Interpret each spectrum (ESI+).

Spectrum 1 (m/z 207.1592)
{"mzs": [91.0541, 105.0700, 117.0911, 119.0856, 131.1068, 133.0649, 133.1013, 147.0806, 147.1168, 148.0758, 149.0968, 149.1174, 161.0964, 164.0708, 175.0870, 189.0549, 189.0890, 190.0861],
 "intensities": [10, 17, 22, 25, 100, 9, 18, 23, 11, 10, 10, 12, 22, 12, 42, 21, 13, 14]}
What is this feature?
Ion C10H23O4+, likely [M+H]+ of C10H22O4; structure open. Eluted at 4.4 min.

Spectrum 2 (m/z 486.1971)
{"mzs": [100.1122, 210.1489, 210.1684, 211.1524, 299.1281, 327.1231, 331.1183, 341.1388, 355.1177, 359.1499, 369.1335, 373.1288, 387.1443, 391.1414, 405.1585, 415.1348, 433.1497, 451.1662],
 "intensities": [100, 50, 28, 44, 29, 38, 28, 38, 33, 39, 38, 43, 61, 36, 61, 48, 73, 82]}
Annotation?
The ion is C22H32NO11+. Eluted at 4.5 min.

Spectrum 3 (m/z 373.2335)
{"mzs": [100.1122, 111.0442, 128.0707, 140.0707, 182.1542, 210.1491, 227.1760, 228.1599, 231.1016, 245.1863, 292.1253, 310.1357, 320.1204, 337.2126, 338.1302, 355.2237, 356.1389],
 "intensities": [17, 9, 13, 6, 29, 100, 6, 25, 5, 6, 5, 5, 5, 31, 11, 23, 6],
 "ion": ["C6H14N+", "C6H7O2+", "C6H10NO2+", "C7H10NO2+", "C11H20NO+", "C12H20NO2+", "C12H23N2O2+", "C12H22NO3+", "", "C12H25N2O3+", "", "", "", "C18H29N2O4+ (loss of 2 H2O)", "", "C18H31N2O5+ (loss of H2O)", ""]}
Best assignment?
Tentatively O=C(O)CCCCC(=O)NCCCCCCNC(=O)CCCCC(=O)O or a related isomer (C18H32N2O6, [M+H]+). Eluted at 4.5 min.
Possible structures for C18H32N2O6 [M+H]+ (probability): O=C(O)CCCCC(=O)NCCCCCCNC(=O)CCCCC(=O)O: 24%; not listed: 76%

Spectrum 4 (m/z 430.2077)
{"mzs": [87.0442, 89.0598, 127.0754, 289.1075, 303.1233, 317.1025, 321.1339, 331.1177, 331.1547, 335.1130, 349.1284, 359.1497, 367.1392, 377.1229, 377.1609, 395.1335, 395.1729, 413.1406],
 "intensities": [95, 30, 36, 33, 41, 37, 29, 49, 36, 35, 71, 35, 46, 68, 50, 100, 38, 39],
 "ion": ["C4H7O2+", "C4H9O2+", "C7H11O2+", "", "C17H19O5+", "C17H17O6+", "C17H21O6+", "C18H19O6+ (loss of C2H13NO3)", "C19H23O5+ (loss of CH9NO4)", "C17H19O7+ (loss of C3H13NO2)", "C18H21O7+ (loss of C2H11NO2)", "C20H23O6+ (loss of H9NO3)", "C18H23O8+ (loss of C2H9NO)", "", "C20H25O7+ (loss of 2 H2O + NH3)", "", "", ""]}
Best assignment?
Ion C20H32NO9+, likely [M+NH4]+ of C20H28O9; structure open. Eluted at 4.6 min.
Possible structures for C20H28O9 [M+NH4]+ (probability): COC1C2OC(=O)C(C2(O)C(C)C)C2(O)C3OC3C3(CC(C(C)O)C(=O)O3)C12C (in silico): 6%; COC1C(O)C2C(=C3C(O)C(O)C4(CC(C(C)O)C(=O)O4)C31C)C(=O)OC2(C)C: 4%; not listed: 90%

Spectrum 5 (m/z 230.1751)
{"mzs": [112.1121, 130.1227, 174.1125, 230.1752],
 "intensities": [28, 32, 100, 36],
 "ion": ["C7H14N+", "C7H16NO+ (piece *N1CCCCC1CCO)", "C8H16NO3+ (piece *OC(=O)N1CCCCC1CCO)", "C12H24NO3+ (precursor)"]}
Which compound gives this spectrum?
[M+H]+ of C12H23NO3, probably Icaridin, CCC(C)OC(=O)N1CCCCC1CCO. Likely class: Piperidines. Eluted at 4.6 min.
Possible structures for C12H23NO3 [M+H]+ (probability): Icaridin, CCC(C)OC(=O)N1CCCCC1CCO: 81%; not listed: 19%

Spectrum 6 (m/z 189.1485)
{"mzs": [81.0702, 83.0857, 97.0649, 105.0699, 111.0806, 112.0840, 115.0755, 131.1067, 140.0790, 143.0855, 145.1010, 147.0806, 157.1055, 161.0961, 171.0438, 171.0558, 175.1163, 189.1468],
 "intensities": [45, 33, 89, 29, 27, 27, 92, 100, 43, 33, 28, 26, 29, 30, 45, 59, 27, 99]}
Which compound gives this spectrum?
Low-mass fragments fit 131.1067 C7H15O2+, 115.0755 C6H11O2+, 83.0857 C6H11+. Eluted at 4.6 min.

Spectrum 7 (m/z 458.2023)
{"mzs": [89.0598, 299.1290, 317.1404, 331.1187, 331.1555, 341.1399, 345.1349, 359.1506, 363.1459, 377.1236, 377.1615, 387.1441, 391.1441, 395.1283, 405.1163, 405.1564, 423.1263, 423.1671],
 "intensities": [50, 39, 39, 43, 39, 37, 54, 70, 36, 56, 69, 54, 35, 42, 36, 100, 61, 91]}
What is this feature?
The ion is C21H32NO10+. Eluted at 4.7 min.

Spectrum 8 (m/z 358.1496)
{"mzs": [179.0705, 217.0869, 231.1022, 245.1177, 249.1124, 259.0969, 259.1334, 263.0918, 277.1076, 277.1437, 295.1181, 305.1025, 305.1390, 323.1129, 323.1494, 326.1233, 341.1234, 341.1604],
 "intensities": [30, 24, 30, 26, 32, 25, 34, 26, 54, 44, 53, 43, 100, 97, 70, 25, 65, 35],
 "ion": ["C10H11O3+", "C13H13O3+", "C14H15O3+", "C15H17O3+", "C14H17O4+", "C15H15O4+ (loss of CH9NO4)", "", "C14H15O5+ (loss of C2H9NO3)", "C15H17O5+ (loss of CH7NO3)", "", "C15H19O6+ (loss of CH5NO2)", "C16H17O6+ (loss of 2 H2O + NH3)", "", "C16H19O7+ (loss of H2O + NH3)", "", "C15H20NO7+ (loss of CH4O)", "C16H21O8+ (loss of NH3)", ""]}
Annotation?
The ion is C16H24NO8+. Eluted at 4.7 min.

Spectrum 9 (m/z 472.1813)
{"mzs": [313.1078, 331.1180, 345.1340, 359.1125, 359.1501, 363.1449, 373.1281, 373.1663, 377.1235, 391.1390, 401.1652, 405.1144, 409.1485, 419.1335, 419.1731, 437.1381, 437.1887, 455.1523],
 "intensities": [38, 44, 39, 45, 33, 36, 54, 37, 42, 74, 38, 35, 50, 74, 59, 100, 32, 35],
 "ion": ["C18H17O5+", "C18H19O6+", "C19H21O6+", "C19H19O7+", "C20H23O6+", "C19H23O7+", "C20H21O7+ (loss of CH9NO4)", "", "C19H21O8+ (loss of C2H9NO3)", "C20H23O8+ (loss of CH7NO3)", "", "", "C20H25O9+ (loss of CH5NO2)", "C21H23O9+ (loss of 2 H2O + NH3)", "", "", "", ""]}
Best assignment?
Ion C21H30NO11+, likely [M+NH4]+ of C21H26O11; structure open. Eluted at 4.7 min.

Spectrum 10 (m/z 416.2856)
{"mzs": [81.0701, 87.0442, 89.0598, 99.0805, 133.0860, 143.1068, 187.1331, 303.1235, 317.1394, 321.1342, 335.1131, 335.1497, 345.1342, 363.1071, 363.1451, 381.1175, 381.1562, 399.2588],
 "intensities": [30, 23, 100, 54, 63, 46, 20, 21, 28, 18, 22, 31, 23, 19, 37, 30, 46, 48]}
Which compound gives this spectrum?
Ion C18H42NO9+, likely [M+NH4]+ of C18H38O9; structure open. Some main peaks are unassigned, so the spectrum may be mixed. Eluted at 4.7 min.

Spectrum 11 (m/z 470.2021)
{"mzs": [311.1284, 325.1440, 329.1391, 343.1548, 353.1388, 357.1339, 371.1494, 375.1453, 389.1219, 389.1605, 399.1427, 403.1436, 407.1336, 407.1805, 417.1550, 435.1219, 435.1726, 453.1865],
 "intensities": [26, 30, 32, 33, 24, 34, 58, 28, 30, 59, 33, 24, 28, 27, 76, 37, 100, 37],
 "ion": ["C19H19O4+", "C20H21O4+", "C19H21O5+", "C20H23O5+", "C21H21O5+", "C20H21O6+", "C21H23O6+ (loss of CH9NO4)", "C20H23O7+ (loss of C2H9NO3)", "", "C21H25O7+ (loss of CH7NO3)", "", "", "C20H23O9+ (loss of C2H9NO)", "", "C22H25O8+ (loss of 2 H2O + NH3)", "", "", ""]}
Annotation?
Ion C22H32NO10+, likely [M+NH4]+ of C22H28O10; structure open. Eluted at 4.8 min.

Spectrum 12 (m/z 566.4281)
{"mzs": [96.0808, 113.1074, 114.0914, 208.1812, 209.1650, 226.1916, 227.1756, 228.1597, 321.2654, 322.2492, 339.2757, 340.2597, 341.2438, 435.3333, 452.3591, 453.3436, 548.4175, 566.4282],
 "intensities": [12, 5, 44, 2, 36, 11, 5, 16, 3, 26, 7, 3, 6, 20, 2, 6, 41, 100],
 "ion": ["C6H10N+", "C6H13N2+", "C6H12NO+", "C12H22N3+", "C12H21N2O+", "C12H24N3O+", "C12H23N2O2+", "C12H22NO3+", "C18H33N4O+", "C18H32N3O2+", "C18H35N4O2+", "C18H34N3O3+", "C18H33N2O4+", "C24H43N4O3+", "C24H46N5O3+", "C24H45N4O4+", "C30H54N5O4+ (loss of H2O)", "C30H56N5O5+ (precursor)"]}
Identity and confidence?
Tentatively O=C1CCCCCNC(=O)CCCCCNC(=O)CCCCCNC(=O)CCCCCNC(=O)CCCCCN1 (C30H55N5O5, [M+H]+). Eluted at 4.8 min.
Possible structures for C30H55N5O5 [M+H]+ (probability): O=C1CCCCCNC(=O)CCCCCNC(=O)CCCCCNC(=O)CCCCCNC(=O)CCCCCN1: 58%; not listed: 42%

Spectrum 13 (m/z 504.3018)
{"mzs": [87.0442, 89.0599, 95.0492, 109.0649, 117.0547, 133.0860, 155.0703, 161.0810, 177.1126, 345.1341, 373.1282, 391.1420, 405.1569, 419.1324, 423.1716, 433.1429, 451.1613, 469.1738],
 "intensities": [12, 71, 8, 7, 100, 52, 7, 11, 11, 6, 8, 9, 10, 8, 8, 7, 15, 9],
 "ion": ["C4H7O2+", "C4H9O2+", "C6H7O+", "C7H9O+", "C5H9O3+", "C6H13O3+", "C8H11O3+", "C7H13O4+", "C8H17O4+", "", "", "", "", "", "", "", "", ""]}
What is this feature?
Tentatively COC(=O)COCCOCCOCCOCCOCCOCCOCCOCCOCCO or a related isomer (C21H42O12, [M+NH4]+). Eluted at 4.8 min.
Possible structures for C21H42O12 [M+NH4]+ (probability): COC(=O)COCCOCCOCCOCCOCCOCCOCCOCCOCCO: 30%; not listed: 70%

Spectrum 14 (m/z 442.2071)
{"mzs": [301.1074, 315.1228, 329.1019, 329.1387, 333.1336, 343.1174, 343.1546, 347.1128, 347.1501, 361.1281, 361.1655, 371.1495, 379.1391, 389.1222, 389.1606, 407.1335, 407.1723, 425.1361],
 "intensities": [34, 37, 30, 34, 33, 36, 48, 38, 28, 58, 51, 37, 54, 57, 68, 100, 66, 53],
 "ion": ["", "C18H19O5+", "C18H17O6+", "C19H21O5+", "C18H21O6+", "C19H19O6+ (loss of C2H13NO3)", "C20H23O5+ (loss of CH9NO4)", "C18H19O7+ (loss of C3H13NO2)", "C19H23O6+ (loss of C2H9NO3)", "C19H21O7+ (loss of C2H11NO2)", "C20H25O6+ (loss of CH7NO3)", "C21H23O6+ (loss of H9NO3)", "C19H23O8+ (loss of C2H9NO)", "", "C21H25O7+ (loss of 2 H2O + NH3)", "", "", ""]}
Which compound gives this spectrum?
Ion C21H32NO9+, likely [M+NH4]+ of C21H28O9; structure open. Eluted at 4.9 min.

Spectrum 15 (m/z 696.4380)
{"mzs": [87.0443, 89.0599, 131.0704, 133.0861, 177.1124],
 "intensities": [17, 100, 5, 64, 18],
 "ion": ["C4H7O2+", "C4H9O2+ (piece *CCOCCO)", "C6H11O3+", "C6H13O3+ (piece *CCOCCOCCO)", "C8H17O4+ (piece *CCOCCOCCOCCO)"]}
Which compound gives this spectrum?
[M+NH4]+ of C30H62O16, probably HO-PEG15-OH, OCCOCCOCCOCCOCCOCCOCCOCCOCCOCCOCCOCCOCCOCCOCCO. Eluted at 4.9 min.
Possible structures for C30H62O16 [M+NH4]+ (probability): HO-PEG15-OH, OCCOCCOCCOCCOCCOCCOCCOCCOCCOCCOCCOCCOCCOCCOCCO: 89%; not listed: 11%

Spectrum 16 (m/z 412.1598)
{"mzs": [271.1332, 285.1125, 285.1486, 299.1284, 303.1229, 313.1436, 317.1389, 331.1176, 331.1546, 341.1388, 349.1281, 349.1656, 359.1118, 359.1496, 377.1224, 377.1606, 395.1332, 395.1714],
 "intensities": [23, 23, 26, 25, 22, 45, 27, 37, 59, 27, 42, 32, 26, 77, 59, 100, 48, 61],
 "ion": ["C17H19O3+", "C17H17O4+", "C18H21O3+", "C18H19O4+", "C17H19O5+", "", "C18H21O5+ (loss of CH5NO4)", "C18H19O6+ (loss of CH7NO3)", "", "", "C18H21O7+ (loss of CH5NO2)", "", "C19H19O7+ (loss of 2 H2O + NH3)", "", "C19H21O8+ (loss of H2O + NH3)", "", "C19H23O9+ (loss of NH3)", ""]}
What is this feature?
Ion C19H26NO9+, likely [M+NH4]+ of C19H22O9; structure open. Eluted at 5.0 min.

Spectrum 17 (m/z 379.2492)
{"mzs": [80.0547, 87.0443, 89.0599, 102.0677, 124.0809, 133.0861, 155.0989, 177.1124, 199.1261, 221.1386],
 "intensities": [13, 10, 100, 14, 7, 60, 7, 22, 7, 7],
 "ion": ["", "C4H7O2+", "", "", "", "", "", "", "", ""]}
Annotation?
Ion formula probably C22H35O5+. Eluted at 5.0 min.

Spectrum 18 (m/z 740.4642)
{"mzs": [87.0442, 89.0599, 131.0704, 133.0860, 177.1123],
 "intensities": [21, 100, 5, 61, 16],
 "ion": ["C4H7O2+", "C4H9O2+ (piece *CCOCCO)", "C6H11O3+", "C6H13O3+ (piece *CCOCCOCCO)", "C8H17O4+ (piece *CCOCCOCCOCCO)"]}
Which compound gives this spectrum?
[M+NH4]+ of C32H66O17, probably HO-PEG16-OH, OCCOCCOCCOCCOCCOCCOCCOCCOCCOCCOCCOCCOCCOCCOCCOCCO. Eluted at 5.0 min.
Possible structures for C32H66O17 [M+NH4]+ (probability): HO-PEG16-OH, OCCOCCOCCOCCOCCOCCOCCOCCOCCOCCOCCOCCOCCOCCOCCOCCO: 84%; not listed: 16%

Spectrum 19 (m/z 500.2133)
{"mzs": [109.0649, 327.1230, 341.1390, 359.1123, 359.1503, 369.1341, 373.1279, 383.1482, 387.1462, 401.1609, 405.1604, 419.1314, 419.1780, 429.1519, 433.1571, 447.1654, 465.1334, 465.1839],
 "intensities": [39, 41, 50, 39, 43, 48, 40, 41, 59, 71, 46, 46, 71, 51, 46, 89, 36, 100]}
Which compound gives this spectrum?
The ion is C23H34NO11+. Eluted at 5.1 min.

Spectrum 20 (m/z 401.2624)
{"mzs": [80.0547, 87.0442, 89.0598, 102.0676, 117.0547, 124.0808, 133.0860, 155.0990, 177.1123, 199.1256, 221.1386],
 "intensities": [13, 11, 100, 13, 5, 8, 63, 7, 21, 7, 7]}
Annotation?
Low-mass fragments fit 133.0860 C6H13O3+, 89.0598 C4H9O2+, 87.0442 C4H7O2+. Possible markers: 133.0860 (polyethylene glycol unit), 89.0598 (polyethylene glycol unit). Eluted at 5.1 min.

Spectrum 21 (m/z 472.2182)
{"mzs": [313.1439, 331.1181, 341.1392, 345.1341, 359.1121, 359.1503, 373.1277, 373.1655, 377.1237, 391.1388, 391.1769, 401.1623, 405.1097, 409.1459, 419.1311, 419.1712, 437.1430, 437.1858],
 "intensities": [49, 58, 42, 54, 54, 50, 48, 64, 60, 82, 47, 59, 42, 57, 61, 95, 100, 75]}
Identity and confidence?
Ion C22H34NO10+, likely [M+NH4]+ of C22H30O10; structure open. Eluted at 5.1 min.

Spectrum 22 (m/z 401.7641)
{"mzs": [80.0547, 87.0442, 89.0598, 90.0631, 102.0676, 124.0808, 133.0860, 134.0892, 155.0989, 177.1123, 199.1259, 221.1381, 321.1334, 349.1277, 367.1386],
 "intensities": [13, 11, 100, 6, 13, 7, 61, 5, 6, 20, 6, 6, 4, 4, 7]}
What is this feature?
Low-mass fragments fit 133.0860 C6H13O3+, 89.0598 C4H9O2+, 87.0442 C4H7O2+. Possible markers: 133.0860 (polyethylene glycol unit), 89.0598 (polyethylene glycol unit). Eluted at 5.1 min.

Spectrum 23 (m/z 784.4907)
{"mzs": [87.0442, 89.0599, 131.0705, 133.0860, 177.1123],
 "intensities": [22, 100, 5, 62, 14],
 "ion": ["C4H7O2+", "C4H9O2+ (piece *CCOCCO)", "C6H11O3+", "C6H13O3+ (piece *CCOCCOCCO)", "C8H17O4+ (piece *CCOCCOCCOCCO)"]}
Annotation?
[M+NH4]+ of C34H70O18, probably HO-PEG17-OH, OCCOCCOCCOCCOCCOCCOCCOCCOCCOCCOCCOCCOCCOCCOCCOCCOCCO. Eluted at 5.2 min.
Possible structures for C34H70O18 [M+NH4]+ (probability): HO-PEG17-OH, OCCOCCOCCOCCOCCOCCOCCOCCOCCOCCOCCOCCOCCOCCOCCOCCOCCO: 87%; not listed: 13%

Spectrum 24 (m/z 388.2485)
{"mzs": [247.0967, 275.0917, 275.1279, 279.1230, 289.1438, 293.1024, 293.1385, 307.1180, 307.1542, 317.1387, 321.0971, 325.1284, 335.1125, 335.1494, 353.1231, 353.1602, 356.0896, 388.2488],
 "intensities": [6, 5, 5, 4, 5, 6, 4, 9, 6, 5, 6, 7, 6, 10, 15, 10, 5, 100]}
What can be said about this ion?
Unassigned. Eluted at 5.2 min.

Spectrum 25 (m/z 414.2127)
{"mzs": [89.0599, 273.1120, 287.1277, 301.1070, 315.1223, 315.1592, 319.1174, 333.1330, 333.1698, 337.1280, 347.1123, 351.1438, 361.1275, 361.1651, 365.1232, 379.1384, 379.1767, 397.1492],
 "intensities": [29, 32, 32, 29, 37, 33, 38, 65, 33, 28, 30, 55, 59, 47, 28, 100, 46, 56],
 "ion": ["C4H9O2+", "", "C17H19O4+", "C17H17O5+", "C18H19O5+ (loss of C2H13NO3)", "C19H23O4+ (loss of CH9NO4)", "C17H19O6+ (loss of C3H13NO2)", "C18H21O6+ (loss of C2H11NO2)", "C19H25O5+ (loss of CH7NO3)", "C17H21O7+ (loss of C3H11NO)", "", "C18H23O7+ (loss of C2H9NO)", "", "C20H25O6+ (loss of 2 H2O + NH3)", "", "", "C20H27O7+ (loss of H2O + NH3)", ""]}
Identity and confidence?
Ion C20H32NO8+, likely [M+NH4]+ of C20H28O8; structure open. Eluted at 5.2 min.

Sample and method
Source given for the study: environmental samples
MS platform: Q Exactive
Study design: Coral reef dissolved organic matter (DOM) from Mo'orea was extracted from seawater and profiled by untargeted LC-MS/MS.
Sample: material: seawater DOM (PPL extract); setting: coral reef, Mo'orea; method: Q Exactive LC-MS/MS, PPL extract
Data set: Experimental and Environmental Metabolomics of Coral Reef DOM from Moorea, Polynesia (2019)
